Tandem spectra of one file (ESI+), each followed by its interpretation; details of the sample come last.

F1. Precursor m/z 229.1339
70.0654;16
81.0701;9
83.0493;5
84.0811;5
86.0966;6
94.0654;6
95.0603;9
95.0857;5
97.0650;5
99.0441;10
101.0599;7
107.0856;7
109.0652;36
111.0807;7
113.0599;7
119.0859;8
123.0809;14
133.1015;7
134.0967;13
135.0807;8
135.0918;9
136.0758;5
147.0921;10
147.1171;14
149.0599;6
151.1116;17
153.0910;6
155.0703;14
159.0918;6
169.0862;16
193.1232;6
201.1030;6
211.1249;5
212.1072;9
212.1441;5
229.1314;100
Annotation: Mass differences fit NH3 to 212.1072, C2H4 to 201.1030. Small ions: 159.0918 C10H11N2+, 147.1171 C11H15+, 147.0921 C9H11N2+, 136.0758 C8H10NO+, 135.0918 C8H11N2+, 135.0807 C9H11O+, 134.0967 C9H12N+, 133.1015 C10H13+, 123.0809 C8H11O+, 119.0859 C9H11+, 111.0807 C7H11O+, 109.0652 C7H9O+, 107.0856 C8H11+, 97.0650 C6H9O+, 95.0857 C7H11+, 95.0603 C5H7N2+, 94.0654 C6H8N+, 84.0811 C5H10N+, 83.0493 C5H7O+, 81.0701 C6H9+, 70.0654 C4H8N+. Commonly read as 159.0918 (tryptophan immonium), 70.0654 (proline immonium), though other structures fit. No formula scored well. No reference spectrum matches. RT = 163 s

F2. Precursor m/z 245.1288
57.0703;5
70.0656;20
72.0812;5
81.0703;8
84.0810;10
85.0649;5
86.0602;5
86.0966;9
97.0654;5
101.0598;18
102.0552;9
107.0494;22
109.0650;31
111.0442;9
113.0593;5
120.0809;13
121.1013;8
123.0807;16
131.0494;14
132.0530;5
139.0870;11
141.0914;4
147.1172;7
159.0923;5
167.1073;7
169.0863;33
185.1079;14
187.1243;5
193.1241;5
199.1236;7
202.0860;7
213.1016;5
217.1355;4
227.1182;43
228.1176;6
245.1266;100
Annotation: Mass differences fit H2O to 227.1182, CH4O to 213.1016, CH2O2 to 199.1236, C2H4O2 to 185.1079. Small ions: 159.0923 C10H11N2+, 147.1172 C11H15+, 141.0914 C8H13O2+, 139.0870 C7H11N2O+, 123.0807 C8H11O+, 121.1013 C9H13+, 120.0809 C8H10N+, 111.0442 C6H7O2+, 109.0650 C7H9O+, 107.0494 C7H7O+, 101.0598 C5H9O2+, 97.0654 C6H9O+, 86.0966 C5H12N+, 86.0602 C4H8NO+, 85.0649 C5H9O+, 84.0810 C5H10N+, 81.0703 C6H9+, 72.0812 C4H10N+, 70.0656 C4H8N+, 57.0703 C4H9+. Commonly read as 120.0809 (phenylalanine immonium), 86.0966 (leucine or isoleucine immonium), 84.0810 (lysine or pipecolate immonium), though other structures fit. No formula scored well. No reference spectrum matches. RT = 143 s

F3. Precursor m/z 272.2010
62.0604;1 = C2H8NO+
69.0704;1 = C5H9+
84.9414;1
85.0281;1
95.0854;1 = C7H11+
97.0649;2 = C6H9O+
99.0441;1
99.1003;1
101.0595;1
109.0650;1 = C7H9O+
109.1016;1 = C8H13+
111.0440;1
111.0806;1 = C7H11O+
113.0600;1
121.1009;1 = C9H13+
123.0806;1 = C8H11O+
151.1119;1 = C10H15O+
159.0682;1 = C10H9NO+•
167.1069;1
193.1231;1
237.1854;1
239.1270;1
272.2013;100 = precursor
Annotation: Tentative composition C18H26NO+. Confidence 0.68. RT = 307 s

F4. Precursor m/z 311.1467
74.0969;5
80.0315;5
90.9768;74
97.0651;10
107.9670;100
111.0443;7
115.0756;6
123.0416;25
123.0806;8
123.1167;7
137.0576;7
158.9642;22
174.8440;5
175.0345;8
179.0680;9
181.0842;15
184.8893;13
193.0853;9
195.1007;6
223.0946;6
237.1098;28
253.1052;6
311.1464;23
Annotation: Tentative composition C12H19N6O4+. Another ion of the same compound would help confirm this. Much of the strong signal is not assigned to this ion. RT = 480 s

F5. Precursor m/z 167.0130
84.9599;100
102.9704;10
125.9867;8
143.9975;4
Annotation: Reads as inorganic or metal-containing ion. Confidence 0.80. RT = 346 s

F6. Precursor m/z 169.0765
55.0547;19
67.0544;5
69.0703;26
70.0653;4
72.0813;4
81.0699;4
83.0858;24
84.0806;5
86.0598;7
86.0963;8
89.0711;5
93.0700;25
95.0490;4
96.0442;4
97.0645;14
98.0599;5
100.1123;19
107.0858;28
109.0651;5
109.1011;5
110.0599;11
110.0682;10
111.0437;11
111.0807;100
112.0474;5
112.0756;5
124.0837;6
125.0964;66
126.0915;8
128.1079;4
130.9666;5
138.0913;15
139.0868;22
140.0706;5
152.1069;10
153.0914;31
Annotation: Small ions: 107.0858 C8H11+, 93.0700 C7H9+, 89.0711 C3H9N2O+, 83.0858 C6H11+, 69.0703 C5H9+, 55.0547 C4H7+. No formula scored well. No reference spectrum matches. RT = 136 s

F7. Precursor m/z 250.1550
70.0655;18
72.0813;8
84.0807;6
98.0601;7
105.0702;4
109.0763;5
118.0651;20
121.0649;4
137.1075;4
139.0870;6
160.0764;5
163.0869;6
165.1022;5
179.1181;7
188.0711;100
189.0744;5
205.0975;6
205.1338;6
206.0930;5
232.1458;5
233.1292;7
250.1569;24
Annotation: Ion C13H20N3O2+, likely [M+NH4]+ of C13H16N2O2; structure open. Much of the strong signal is not assigned to this ion. RT = 110 s

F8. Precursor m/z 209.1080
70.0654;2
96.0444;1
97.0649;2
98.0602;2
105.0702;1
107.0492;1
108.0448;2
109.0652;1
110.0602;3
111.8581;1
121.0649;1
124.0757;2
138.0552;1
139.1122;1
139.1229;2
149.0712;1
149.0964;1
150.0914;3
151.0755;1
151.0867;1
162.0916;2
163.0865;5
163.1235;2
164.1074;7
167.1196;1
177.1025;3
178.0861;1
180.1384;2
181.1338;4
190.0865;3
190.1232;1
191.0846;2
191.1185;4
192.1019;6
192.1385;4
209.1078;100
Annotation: Small ions: 105.0702 C8H9+, 70.0654 C4H8N+. Commonly read as 70.0654 (proline immonium), though other structures fit. No formula scored well. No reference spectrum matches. RT = 166 s

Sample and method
Species: Homo sapiens
Acquired on: Q Exactive
Study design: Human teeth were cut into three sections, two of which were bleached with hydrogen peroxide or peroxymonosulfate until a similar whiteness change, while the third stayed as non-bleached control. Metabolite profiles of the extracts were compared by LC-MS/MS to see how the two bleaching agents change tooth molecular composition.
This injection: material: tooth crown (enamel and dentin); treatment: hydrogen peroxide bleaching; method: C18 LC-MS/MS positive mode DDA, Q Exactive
Project: phase 3 300 human teeth samples
Tags: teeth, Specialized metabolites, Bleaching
